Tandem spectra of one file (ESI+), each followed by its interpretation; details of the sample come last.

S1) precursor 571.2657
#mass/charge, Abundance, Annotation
56.0500, 2, 
70.0654, 18, C4H8N+
72.0811, 14, C4H10N+
83.0606, 3, 
84.0445, 5, C4H6NO+
84.0808, 8, C5H10N+
86.0966, 5, C5H12N+
101.0710, 4, 
104.0530, 3, 
110.0713, 100, C5H8N3+
111.0747, 3, 
123.0553, 3, 
129.1022, 11, 
147.1133, 4, C6H15N2O2+
150.0586, 7, C5H12NO2S+
155.0928, 37, C6H11N4O+
156.0770, 3, 
168.0768, 6, C7H10N3O2+
186.0867, 6, C7H12N3O3+
221.1032, 7, C10H13N4O2+
226.1551, 3, 
240.1352, 3, 
244.1655, 12, C11H22N3O3+
248.1133, 8, 
249.0985, 19, C11H13N4O3+
266.1248, 23, C11H16N5O3+
268.1285, 3, 
272.1714, 4, C11H22N5O3+
285.1555, 6, C12H21N4O4+
288.1099, 5, C13H14N5O3+
305.1362, 5, 
323.1468, 3, 
394.2202, 3, 
422.2155, 6, C18H28N7O5+ loss of C5H11NO2S
536.2280, 3, 
571.2648, 9, C23H39N8O7S+ precursor
Result: Likely CSCCC(NC(=O)C(NC(=O)CNC(=O)C(CCC(N)=O)NC(=O)C(N)Cc1cnc[nH]1)C(C)C)C(=O)O or a close isomer (C23H38N8O7S, [M+H]+). Retention 0.5 min.
Structure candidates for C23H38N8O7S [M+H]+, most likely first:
CSCCC(NC(=O)C(NC(=O)CNC(=O)C(CCC(N)=O)NC(=O)C(N)Cc1cnc[nH]1)C(C)C)C(=O)O: 0.71
none of these: 0.29

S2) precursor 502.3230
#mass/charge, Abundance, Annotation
70.0655, 39, C4H8N+
72.0811, 20, C4H10N+
84.0446, 11, C4H6NO+
84.0809, 35, C5H10N+
86.0965, 100, C5H12N+
87.0553, 6, C3H7N2O+
101.0710, 6, C4H9N2O+
102.0549, 8, C4H8NO2+
110.0715, 9, C5H8N3+
127.0866, 8, C6H11N2O+
129.0657, 5, C5H9N2O2+
129.1022, 38, 
130.0504, 6, C5H8NO3+
130.0863, 14, C6H12NO2+
147.0768, 10, C5H11N2O3+
147.1128, 18, C6H15N2O2+
155.0816, 11, C7H11N2O2+
157.1342, 4, 
169.0974, 4, 
173.0926, 5, C7H13N2O3+
185.0925, 4, C8H13N2O3+
185.1652, 4, C10H21N2O+
186.0875, 5, C7H12N3O3+
187.0715, 3, 
187.1080, 11, C8H15N2O3+
199.1806, 28, C11H23N2O+
201.1240, 4, 
203.1022, 11, C8H15N2O4+
215.1397, 4, 
226.1184, 5, C10H16N3O3+
227.1753, 11, C12H23N2O2+
240.1337, 10, C11H18N3O3+
258.1451, 24, C11H20N3O4+
260.1246, 5, C10H18N3O5+
276.1550, 13, C11H22N3O5+
502.3255, 28, C23H44N5O7+ precursor
Result: Likely formula C23H43N5O7 ([M+H]+, ion C23H44N5O7+). Class: Polypeptides. Retention 0.5 min.

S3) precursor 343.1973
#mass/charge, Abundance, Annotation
60.0448, 6, C2H6NO+
70.0654, 89, C4H8N+
72.0810, 26, C4H10N+
74.0602, 10, C3H8NO+
83.0604, 6, C4H7N2+
84.0445, 14, C4H6NO+
84.0809, 29, C5H10N+
86.0965, 64, C5H12N+
87.0554, 5, C3H7N2O+
102.0552, 5, C4H8NO2+
110.0713, 100, C5H8N3+
111.0748, 9, 
116.0706, 28, C5H10NO2+
127.0867, 5, C6H11N2O+
129.1022, 28, 
130.0502, 5, C5H8NO3+
147.1126, 5, C6H15N2O2+ loss of C9H12N2O3
155.0816, 6, C7H11N2O2+ loss of C8H16N2O3
156.0769, 17, C6H10N3O2+ loss of C9H17NO3
169.0972, 5, C8H13N2O2+ loss of C7H14N2O3
173.0921, 7, C7H13N2O3+ loss of C8H14N2O2
183.1129, 7, C9H15N2O2+ loss of C6H12N2O3
183.1493, 5, C10H19N2O+ loss of C5H8N2O4
187.1078, 5, C8H15N2O3+ loss of C7H12N2O2
196.0604, 5, C9H10NO4+ loss of C6H17N3O
199.1081, 7, C9H15N2O3+ loss of C6H12N2O2
211.1068, 6, 
213.0867, 10, C9H13N2O4+ loss of C6H14N2O
215.1391, 13, C10H19N2O3+ loss of C5H8N2O2
226.1196, 5, 
227.1030, 7, C10H15N2O4+ loss of C5H12N2O
228.1341, 11, C10H18N3O3+ loss of C5H9NO2
230.1136, 8, C9H16N3O4+ loss of C6H11NO
231.0979, 7, C9H15N2O5+ loss of C6H12N2
244.1652, 9, C11H22N3O3+ loss of C4H5NO2
324.1448, 5, 
Result: Tentatively Leu-Asn-Pro, CC(C)CC(N)C(=O)NC(CC(N)=O)C(=O)N1CCCC1C(=O)O or a related isomer (C15H26N4O5, [M+H]+). Retention 0.6 min.
Structure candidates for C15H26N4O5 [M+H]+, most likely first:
Leu-Asn-Pro, CC(C)CC(N)C(=O)NC(CC(N)=O)C(=O)N1CCCC1C(=O)O: 0.38
Ile-Asn-Pro, CCC(C)C(N)C(=O)NC(CC(N)=O)C(=O)N1CCCC1C(=O)O: 0.07
none of these: 0.55

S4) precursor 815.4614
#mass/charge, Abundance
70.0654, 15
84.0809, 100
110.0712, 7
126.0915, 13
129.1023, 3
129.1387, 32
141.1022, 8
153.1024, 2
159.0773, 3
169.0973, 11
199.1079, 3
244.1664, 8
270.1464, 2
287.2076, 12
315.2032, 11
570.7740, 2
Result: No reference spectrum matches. Formula: undetermined. Fragments with one fitting formula: 169.0973 C8H13N2O2+, 141.1022 C7H13N2O+, 129.1387 C7H17N2+, 126.0915 C7H12NO+, 110.0712 C5H8N3+, 84.0809 C5H10N+, 70.0654 C4H8N+. Retention 0.5 min.

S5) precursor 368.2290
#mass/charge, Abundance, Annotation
70.0655, 10, C4H8N+
72.0811, 11, C4H10N+
84.0445, 3, 
84.0809, 5, C5H10N+
86.0965, 12, C5H12N+
110.0713, 100, C5H8N3+
111.0749, 3, 
120.0807, 9, C8H10N+
129.1021, 3, 
136.0758, 9, C8H10NO+
138.0662, 9, C6H8N3O+
156.0767, 19, C6H10N3O2+
164.1184, 17, C9H14N3+
178.1340, 4, C10H16N3+ loss of C7H14N2O4
187.0715, 2, 
192.1131, 4, 
209.1398, 53, C10H17N4O+ loss of C7H13NO3
210.1430, 2, 
223.1555, 11, C11H19N4O+ loss of C6H11NO3
231.1704, 3, 
237.1347, 34, C11H17N4O2+ loss of C6H13NO2
238.1369, 2, 
251.1500, 6, C12H19N4O2+ loss of C5H11NO2
255.1453, 3, 
332.2075, 2, 
368.2304, 10, C17H30N5O4+ precursor
Result: Likely formula C17H29N5O4 ([M+H]+, ion C17H30N5O4+). Retention 0.5 min.
Structure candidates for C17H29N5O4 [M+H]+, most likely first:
CCC(C)C(NC(=O)C(NC(=O)C(N)Cc1cnc[nH]1)C(C)C)C(=O)O: 0.17
CC(C)CC(NC(=O)C(NC(=O)C(N)Cc1cnc[nH]1)C(C)C)C(=O)O: 0.06
none of these: 0.77

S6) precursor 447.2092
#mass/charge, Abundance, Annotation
60.0448, 4, 
70.0654, 12, C4H8N+
72.0810, 27, C4H10N+
74.0604, 4, C3H8NO+
84.0445, 10, C4H6NO+
84.0809, 14, C5H10N+
86.0965, 100, C5H12N+
87.0551, 3, 
87.0999, 4, 
101.0708, 3, 
102.0549, 9, C4H8NO2+
110.0714, 4, C5H8N3+
129.0660, 5, C5H9N2O2+
129.1022, 15, 
130.0499, 5, C5H8NO3+
141.0656, 6, C6H9N2O2+
143.1181, 4, C7H15N2O+
147.0763, 5, C5H11N2O3+
147.1126, 4, 
148.0605, 10, C5H10NO4+
155.0816, 3, 
159.0766, 9, C6H11N2O3+
159.1126, 4, 
173.0924, 5, C7H13N2O3+
183.1127, 4, 
185.1649, 12, C10H21N2O+
187.0714, 10, C7H11N2O4+
187.1072, 5, C8H15N2O3+
201.0866, 5, C8H13N2O4+
201.1239, 6, C9H17N2O3+
213.1598, 4, 
215.1389, 4, 
217.0825, 7, C8H13N2O5+
229.1184, 5, C10H17N2O4+
235.0925, 4, 
261.1443, 12, C11H21N2O5+ loss of C7H10N2O4
Result: Best ion formula, uncertain: C18H31N4O9+. Retention 0.5 min.

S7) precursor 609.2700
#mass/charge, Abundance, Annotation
60.0448, 44, C2H6NO+
70.0654, 16, C4H8N+
84.0446, 13, C4H6NO+
84.0811, 13, C5H10N+
86.0965, 100, C5H12N+
102.0550, 17, C4H8NO2+
110.0713, 36, C5H8N3+
120.0808, 5, C8H10N+
129.0657, 24, C5H9N2O2+
129.1022, 12, 
130.0500, 7, C5H8NO3+
136.0756, 8, C8H10NO+
147.0765, 39, C5H11N2O3+
148.0606, 34, C5H10NO4+
155.1180, 9, C8H15N2O+
156.0768, 15, C6H10N3O2+
157.0609, 32, C6H9N2O3+
173.1285, 47, C8H17N2O2+
175.0714, 59, C6H11N2O4+
201.1235, 22, C9H17N2O3+
215.1396, 14, C10H19N2O3+
226.0825, 30, C9H12N3O4+
243.1342, 9, C11H19N2O4+
244.0927, 31, C9H14N3O5+
252.1332, 5, 
261.1442, 27, C11H21N2O5+
270.1437, 26, C10H18N6O3+•
295.1036, 10, 
313.1142, 23, 
331.1237, 27, 
348.1752, 5, 
408.1870, 8, C17H30NO10+
426.1977, 14, 
434.2241, 11, 
435.2083, 4, 
444.2068, 11, C17H34NO12+ loss of C6H7N5O
Result: Likely formula C23H40N6O13 ([M+H]+, ion C23H41N6O13+). Retention 0.5 min.
Structure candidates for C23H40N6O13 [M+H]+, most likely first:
CC(C)CC(NC(=O)C(CO)NC(=O)C(CO)NC(=O)C(CO)NC(=O)C(N)CO)C(=O)NC(CCC(=O)O)C(=O)O (in silico): 0.16
none of these: 0.84

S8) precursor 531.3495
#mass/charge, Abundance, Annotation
70.0654, 21, C4H8N+
72.0810, 15, C4H10N+
74.0603, 6, C3H8NO+
84.0445, 7, C4H6NO+
84.0809, 100, C5H10N+
86.0965, 38, C5H12N+
101.0710, 12, C4H9N2O+
101.1073, 12, C5H13N2+
102.0549, 5, C4H8NO2+
110.0711, 3, 
129.1022, 82, 
130.0498, 3, 
142.1220, 4, 
157.1335, 7, C8H17N2O+
159.0916, 9, C10H11N2+
167.1168, 4, 
173.0923, 4, C7H13N2O3+
183.1491, 14, C10H19N2O+
185.1285, 7, C9H17N2O2+
185.1647, 7, C10H21N2O+
187.1442, 9, C9H19N2O2+
191.1025, 16, C7H15N2O4+
197.1647, 15, C11H21N2O+
201.0871, 3, 
204.1342, 4, 
210.1592, 7, 
213.1601, 3, 
215.1393, 16, C10H19N2O3+
228.1706, 6, C11H22N3O2+
286.1766, 3, 
304.1847, 4, 
306.2169, 3, 
313.2607, 5, C16H33N4O2+
323.2439, 8, 
341.2546, 10, C17H33N4O3+ loss of C7H14N2O4
531.3537, 20, C24H47N6O7+ precursor
Result: Likely formula C24H46N6O7 ([M+H]+, ion C24H47N6O7+). Class: Carboxylic acids and derivatives. Retention 0.6 min.

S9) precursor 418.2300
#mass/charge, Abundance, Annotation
60.0449, 7, C2H6NO+
70.0655, 22, C4H8N+
72.0811, 38, C4H10N+
74.0603, 12, C3H8NO+
84.0445, 14, C4H6NO+
84.0809, 17, C5H10N+
86.0965, 100, C5H12N+
87.0997, 8, 
101.0710, 12, C4H9N2O+
102.0549, 8, C4H8NO2+
105.0659, 8, C3H9N2O2+
110.0713, 40, C5H8N3+
129.1022, 24, 
130.0498, 11, C5H8NO3+
130.0864, 7, C6H12NO2+
130.1058, 7, 
143.1179, 8, C7H15N2O+
145.0974, 7, C6H13N2O2+
147.0764, 20, C5H11N2O3+
147.1129, 11, C6H15N2O2+
157.1335, 7, C8H17N2O+
159.0763, 9, C6H11N2O3+
171.1130, 5, C8H15N2O2+
173.0921, 11, C7H13N2O3+
173.1282, 10, C8H17N2O2+
175.1194, 5, C6H15N4O2+
183.1129, 8, C9H15N2O2+
187.1443, 5, C9H19N2O2+
200.1023, 5, C8H14N3O3+
201.0869, 9, C8H13N2O4+
201.1234, 7, C9H17N2O3+
216.0982, 10, C8H14N3O4+
228.1339, 6, C10H18N3O3+ loss of C7H14N2O4
229.1177, 6, C10H17N2O4+ loss of C7H15N3O3
230.1133, 6, C9H16N3O4+ loss of C8H16N2O3
253.0934, 5, 
Result: Best ion formula, uncertain: C17H32N5O7+. A better scan would help confirm this. Retention 0.5 min.

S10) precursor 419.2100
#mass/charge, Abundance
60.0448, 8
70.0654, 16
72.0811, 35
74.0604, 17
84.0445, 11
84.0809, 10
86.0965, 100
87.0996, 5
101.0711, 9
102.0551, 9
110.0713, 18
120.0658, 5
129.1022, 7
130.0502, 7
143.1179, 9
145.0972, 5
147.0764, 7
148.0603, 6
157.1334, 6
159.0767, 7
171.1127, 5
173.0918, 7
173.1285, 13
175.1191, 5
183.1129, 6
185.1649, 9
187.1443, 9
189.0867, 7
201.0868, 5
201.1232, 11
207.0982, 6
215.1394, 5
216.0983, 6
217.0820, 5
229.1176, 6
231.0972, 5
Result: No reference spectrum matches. Formula: undetermined. Fragments with one fitting formula: 173.1285 C8H17N2O2+, 173.0918 C7H13N2O3+, 171.1127 C8H15N2O2+, 159.0767 C6H11N2O3+, 157.1334 C8H17N2O+, 147.0764 C5H11N2O3+, 145.0972 C6H13N2O2+, 143.1179 C7H15N2O+, 130.0502 C5H8NO3+, 120.0658 C4H10NO3+, 110.0713 C5H8N3+, 102.0551 C4H8NO2+, 101.0711 C4H9N2O+, 86.0965 C5H12N+, 84.0809 C5H10N+, 84.0445 C4H6NO+, 74.0604 C3H8NO+, 72.0811 C4H10N+, 70.0654 C4H8N+, 60.0448 C2H6NO+. Retention 0.5 min.

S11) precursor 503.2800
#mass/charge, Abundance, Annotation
70.0654, 31, C4H8N+
72.0810, 25, C4H10N+
74.0602, 6, C3H8NO+
84.0445, 19, C4H6NO+
84.0809, 37, C5H10N+
86.0965, 100, C5H12N+
87.0555, 7, C3H7N2O+
101.0712, 11, C4H9N2O+
102.0549, 13, C4H8NO2+
110.0714, 27, C5H8N3+
127.0866, 6, C6H11N2O+
129.0660, 7, C5H9N2O2+
129.1022, 34, 
130.0497, 17, C5H8NO3+
130.0864, 9, C6H12NO2+
145.0970, 6, C6H13N2O2+
147.0764, 29, C5H11N2O3+
147.1127, 13, C6H15N2O2+
155.0815, 33, C7H11N2O2+
156.0770, 7, C6H10N3O2+
157.1334, 10, C8H17N2O+
173.0921, 12, C7H13N2O3+
185.1647, 7, C10H21N2O+
187.0715, 6, C7H11N2O4+
187.1079, 6, C8H15N2O3+
199.1806, 14, C11H23N2O+
200.1390, 6, C9H18N3O2+
201.0874, 6, 
203.1026, 6, C8H15N2O4+
215.1392, 8, C10H19N2O3+
226.1189, 34, C10H16N3O3+
227.1753, 7, C12H23N2O2+
244.1296, 10, C10H18N3O4+
258.1457, 15, C11H20N3O4+
260.1605, 9, C11H22N3O4+
276.1552, 7, C11H22N3O5+
Result: Best ion formula, uncertain: C21H39N6O8+. Another ion of the same compound would help confirm this. Retention 0.6 min.

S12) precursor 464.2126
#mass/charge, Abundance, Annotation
56.0500, 8, C3H6N+
60.0449, 7, C2H6NO+
70.0654, 41, C4H8N+
72.0811, 31, C4H10N+
74.0603, 23, C3H8NO+
84.0445, 22, C4H6NO+
84.0809, 22, C5H10N+
86.0965, 100, C5H12N+
87.0998, 8, 
101.0710, 14, C4H9N2O+
102.0551, 16, C4H8NO2+
104.0530, 16, 
110.0712, 20, C5H8N3+
120.0655, 17, C4H10NO3+
120.0807, 10, C8H10N+
129.1022, 13, 
130.0499, 11, C5H8NO3+
136.0619, 17, C5H6N5+
136.0757, 9, C8H10NO+
147.0767, 14, C5H11N2O3+
150.0582, 8, 
155.0814, 9, C7H11N2O2+
156.0767, 11, C6H10N3O2+
159.0766, 8, C6H11N2O3+
173.1288, 13, C8H17N2O2+
187.1442, 61, C9H19N2O2+
188.1482, 8, 
201.1240, 14, C9H17N2O3+
203.0665, 8, C7H11N2O5+
213.0865, 16, C9H13N2O4+
215.1394, 18, C10H19N2O3+
217.0821, 8, C8H13N2O5+
231.0982, 31, C9H15N2O5+
296.1228, 8, 
367.1589, 20, C14H24N4NaO6+ loss of C5H7NO
464.2098, 78, C19H31N5NaO7+ precursor
Result: Best ion formula, uncertain: C19H31N5NaO7+. A better scan would help confirm this. Retention 0.5 min.

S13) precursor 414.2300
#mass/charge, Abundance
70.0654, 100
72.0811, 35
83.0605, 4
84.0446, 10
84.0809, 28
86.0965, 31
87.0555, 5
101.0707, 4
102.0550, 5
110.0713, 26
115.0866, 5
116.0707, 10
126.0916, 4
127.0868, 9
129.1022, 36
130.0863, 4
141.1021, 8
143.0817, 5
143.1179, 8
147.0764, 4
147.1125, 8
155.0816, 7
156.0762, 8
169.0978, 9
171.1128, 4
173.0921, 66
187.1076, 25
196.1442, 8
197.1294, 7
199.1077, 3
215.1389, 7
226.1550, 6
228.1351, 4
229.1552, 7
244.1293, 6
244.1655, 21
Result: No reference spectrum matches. Formula: undetermined. Fragments with one fitting formula: 173.0921 C7H13N2O3+, 156.0762 C6H10N3O2+, 155.0816 C7H11N2O2+, 147.1125 C6H15N2O2+, 143.1179 C7H15N2O+, 141.1021 C7H13N2O+, 127.0868 C6H11N2O+, 116.0707 C5H10NO2+, 110.0713 C5H8N3+, 86.0965 C5H12N+, 84.0809 C5H10N+, 84.0446 C4H6NO+, 72.0811 C4H10N+, 70.0654 C4H8N+. Retention 0.5 min.

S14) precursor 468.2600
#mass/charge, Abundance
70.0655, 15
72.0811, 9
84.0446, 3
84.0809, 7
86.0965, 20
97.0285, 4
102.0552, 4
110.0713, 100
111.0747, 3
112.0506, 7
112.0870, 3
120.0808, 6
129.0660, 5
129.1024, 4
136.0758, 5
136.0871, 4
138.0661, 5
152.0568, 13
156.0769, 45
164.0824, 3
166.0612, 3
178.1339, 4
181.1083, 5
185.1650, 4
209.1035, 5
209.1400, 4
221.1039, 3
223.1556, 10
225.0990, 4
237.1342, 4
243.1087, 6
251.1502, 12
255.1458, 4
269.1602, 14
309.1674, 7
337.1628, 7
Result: Best ion formula, uncertain: C24H38NO8+. This spectrum alone may not be enough to confirm it. Retention 0.5 min.

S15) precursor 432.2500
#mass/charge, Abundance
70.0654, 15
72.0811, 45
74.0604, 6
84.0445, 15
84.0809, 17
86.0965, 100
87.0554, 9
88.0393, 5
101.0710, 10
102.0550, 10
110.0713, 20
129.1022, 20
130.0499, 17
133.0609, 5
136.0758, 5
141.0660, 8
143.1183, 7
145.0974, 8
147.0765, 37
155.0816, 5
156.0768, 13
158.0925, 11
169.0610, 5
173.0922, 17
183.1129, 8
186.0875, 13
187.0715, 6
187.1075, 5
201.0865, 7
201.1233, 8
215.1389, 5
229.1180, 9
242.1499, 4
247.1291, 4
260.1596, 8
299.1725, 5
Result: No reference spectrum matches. Ranked ion formulas (unconfirmed): C23H34N3O5+ 0.13. Fragments with one fitting formula: 173.0922 C7H13N2O3+, 169.0610 C7H9N2O3+, 158.0925 C6H12N3O2+, 156.0768 C6H10N3O2+, 155.0816 C7H11N2O2+, 147.0765 C5H11N2O3+, 145.0974 C6H13N2O2+, 143.1183 C7H15N2O+, 141.0660 C6H9N2O2+, 136.0758 C8H10NO+, 130.0499 C5H8NO3+, 110.0713 C5H8N3+, 102.0550 C4H8NO2+, 101.0710 C4H9N2O+, 88.0393 C3H6NO2+, 87.0554 C3H7N2O+, 86.0965 C5H12N+, 84.0809 C5H10N+, 84.0445 C4H6NO+, 74.0604 C3H8NO+, 72.0811 C4H10N+, 70.0654 C4H8N+. Retention 0.5 min.

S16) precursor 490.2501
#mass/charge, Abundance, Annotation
70.0654, 26, C4H8N+
72.0810, 52, C4H10N+
74.0605, 13, C3H8NO+
84.0445, 38, C4H6NO+
84.0809, 47, C5H10N+
86.0965, 100, C5H12N+
98.0965, 12, C6H12N+
101.0710, 43, C4H9N2O+
102.0550, 23, C4H8NO2+
104.0529, 8, 
110.0712, 10, C5H8N3+
120.0655, 12, C4H10NO3+
129.0659, 14, C5H9N2O2+
129.1023, 36, 
130.0500, 13, C5H8NO3+
143.1178, 11, C7H15N2O+
147.0763, 19, C5H11N2O3+
157.1335, 15, C8H17N2O+
159.0765, 10, C6H11N2O3+
173.0921, 12, C7H13N2O3+
183.1129, 16, C9H15N2O2+
185.1290, 8, C9H17N2O2+
187.0714, 12, C7H11N2O4+
187.1078, 10, C8H15N2O3+
187.1438, 10, C9H19N2O2+
197.1286, 18, C10H17N2O2+
201.0870, 16, C8H13N2O4+
201.1233, 8, C9H17N2O3+
203.1026, 8, C8H15N2O4+
212.1031, 10, C9H14N3O3+
213.0867, 12, C9H13N2O4+
215.1390, 15, C10H19N2O3+
229.1179, 9, C10H17N2O4+
230.1139, 26, C9H16N3O4+
231.0974, 26, C9H15N2O5+
244.1654, 9, C11H22N3O3+
Result: Ion formula C20H36N5O9+; adduct and structure open. A better scan would help confirm this. Retention 0.5 min.

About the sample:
Source: Mus musculus
Acquired on: Q Exactive
This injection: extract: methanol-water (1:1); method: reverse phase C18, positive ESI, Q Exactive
Data set: ABX 3D Mouse Plates 1-16
Accession: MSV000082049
